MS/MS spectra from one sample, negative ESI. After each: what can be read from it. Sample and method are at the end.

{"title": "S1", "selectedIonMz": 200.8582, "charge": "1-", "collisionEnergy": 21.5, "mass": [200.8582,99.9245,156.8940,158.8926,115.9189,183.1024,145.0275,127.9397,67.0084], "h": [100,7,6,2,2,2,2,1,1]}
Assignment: Likely inorganic or metal-containing ion. (p = 0.80). It comes off at 23.3 min.

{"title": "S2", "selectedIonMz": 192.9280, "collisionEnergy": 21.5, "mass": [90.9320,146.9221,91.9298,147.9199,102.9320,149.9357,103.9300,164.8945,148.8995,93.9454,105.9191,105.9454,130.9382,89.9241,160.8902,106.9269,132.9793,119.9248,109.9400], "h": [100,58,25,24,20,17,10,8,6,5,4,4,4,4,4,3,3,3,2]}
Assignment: Likely inorganic or metal-containing ion. (p = 0.80). It comes off at 23.3 min.

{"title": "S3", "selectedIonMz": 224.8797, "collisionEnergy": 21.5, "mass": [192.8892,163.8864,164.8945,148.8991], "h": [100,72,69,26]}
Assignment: Likely inorganic or metal-containing ion. (p = 0.80). It comes off at 23.3 min.

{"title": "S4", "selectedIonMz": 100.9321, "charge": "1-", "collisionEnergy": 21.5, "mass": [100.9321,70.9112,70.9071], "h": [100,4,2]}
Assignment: Likely inorganic or metal-containing ion. This scan alone may not settle the call. (p = 0.78). It comes off at 23.4 min.

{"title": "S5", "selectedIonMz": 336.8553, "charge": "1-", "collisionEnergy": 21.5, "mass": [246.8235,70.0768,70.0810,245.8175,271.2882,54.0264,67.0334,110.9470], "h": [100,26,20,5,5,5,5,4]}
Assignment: Likely inorganic or metal-containing ion. (p = 0.80). It comes off at 23.4 min.

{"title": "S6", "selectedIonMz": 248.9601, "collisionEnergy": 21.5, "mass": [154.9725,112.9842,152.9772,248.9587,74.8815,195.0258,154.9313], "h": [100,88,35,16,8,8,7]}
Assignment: Likely inorganic or metal-containing ion. (p = 0.80). It comes off at 23.4 min.

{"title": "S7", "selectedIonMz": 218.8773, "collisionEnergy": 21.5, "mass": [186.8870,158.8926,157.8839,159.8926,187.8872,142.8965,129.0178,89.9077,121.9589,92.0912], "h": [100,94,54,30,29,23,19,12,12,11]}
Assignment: Likely inorganic or metal-containing ion. (p = 0.80). It comes off at 23.4 min.

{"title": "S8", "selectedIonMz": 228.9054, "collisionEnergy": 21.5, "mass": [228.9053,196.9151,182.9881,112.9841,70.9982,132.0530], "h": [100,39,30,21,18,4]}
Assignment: Likely inorganic or metal-containing ion. (p = 0.80) The spectrum may be mixed. It comes off at 23.4 min.

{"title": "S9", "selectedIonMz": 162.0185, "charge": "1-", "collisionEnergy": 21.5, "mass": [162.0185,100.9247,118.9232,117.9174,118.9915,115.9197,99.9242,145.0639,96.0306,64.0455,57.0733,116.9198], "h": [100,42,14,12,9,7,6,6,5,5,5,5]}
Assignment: Likely inorganic or metal-containing ion. (p = 0.80). It comes off at 23.4 min.

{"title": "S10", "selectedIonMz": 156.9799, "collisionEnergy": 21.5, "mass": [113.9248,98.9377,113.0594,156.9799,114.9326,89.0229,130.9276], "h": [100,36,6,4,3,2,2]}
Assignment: Likely inorganic or metal-containing ion. (p = 0.80). It comes off at 23.4 min.

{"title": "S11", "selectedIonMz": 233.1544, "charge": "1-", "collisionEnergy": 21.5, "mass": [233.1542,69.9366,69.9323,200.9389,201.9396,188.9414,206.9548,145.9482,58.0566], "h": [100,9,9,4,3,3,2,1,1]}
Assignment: Likely inorganic or metal-containing ion. This scan alone may not settle the call. (p = 0.78). It comes off at 23.4 min.

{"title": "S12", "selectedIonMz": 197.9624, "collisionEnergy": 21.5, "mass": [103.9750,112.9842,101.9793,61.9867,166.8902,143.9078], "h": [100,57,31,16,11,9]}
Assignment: Likely inorganic or metal-containing ion. (p = 0.80). It comes off at 23.4 min.

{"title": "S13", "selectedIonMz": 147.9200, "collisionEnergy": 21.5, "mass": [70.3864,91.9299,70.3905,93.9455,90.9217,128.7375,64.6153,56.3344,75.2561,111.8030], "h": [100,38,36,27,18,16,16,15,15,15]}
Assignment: Likely inorganic or metal-containing ion. This scan alone may not settle the call. (p = 0.78). It comes off at 23.4 min.

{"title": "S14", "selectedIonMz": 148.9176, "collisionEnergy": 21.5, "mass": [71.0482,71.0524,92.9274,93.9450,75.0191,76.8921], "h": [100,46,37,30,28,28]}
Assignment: Likely inorganic or metal-containing ion. This scan alone may not settle the call. (p = 0.78). It comes off at 23.4 min.

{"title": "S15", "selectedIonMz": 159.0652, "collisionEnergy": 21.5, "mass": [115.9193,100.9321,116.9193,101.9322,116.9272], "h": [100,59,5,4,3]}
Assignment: Likely inorganic or metal-containing ion. (p = 0.80) The spectrum may be mixed. It comes off at 23.4 min.

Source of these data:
Organism: Solanum lycopersicum
Mass spectrometer: Thermo Q Exactive Plus Orbitrap
Study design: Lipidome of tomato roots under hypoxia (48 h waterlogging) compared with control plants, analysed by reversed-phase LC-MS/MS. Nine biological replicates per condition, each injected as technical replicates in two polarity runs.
Treatment: hypoxia (48 h waterlogging)
Method: C30 reversed phase, negative mode
Material: roots
Extract: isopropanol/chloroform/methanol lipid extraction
Strain: Moneymaker
Project: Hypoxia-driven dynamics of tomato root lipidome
